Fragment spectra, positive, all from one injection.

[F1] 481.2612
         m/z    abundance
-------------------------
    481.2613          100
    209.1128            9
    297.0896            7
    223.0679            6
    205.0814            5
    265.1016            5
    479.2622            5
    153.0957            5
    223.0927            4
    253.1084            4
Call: Ion formula C20H42NaO11+; adduct and structure open. This ion alone may not settle the call. Observed at 2.7 min.

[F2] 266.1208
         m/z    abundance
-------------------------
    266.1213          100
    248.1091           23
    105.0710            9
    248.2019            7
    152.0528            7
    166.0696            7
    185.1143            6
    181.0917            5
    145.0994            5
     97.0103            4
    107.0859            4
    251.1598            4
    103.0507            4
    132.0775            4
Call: Mass differences fit H2O to 248.1091. Tentative composition C14H20NO2S+. Observed at 2.8 min.

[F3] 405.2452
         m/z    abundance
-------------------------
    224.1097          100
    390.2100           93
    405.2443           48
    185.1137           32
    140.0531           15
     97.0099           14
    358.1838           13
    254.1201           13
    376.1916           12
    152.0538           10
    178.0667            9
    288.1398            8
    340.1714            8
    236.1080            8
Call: Unknown. Observed at 2.8 min.

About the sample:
Species: Cyanobacteria
Acquired on: maXis
Project: Cyanobacteria Plate 32 33 34
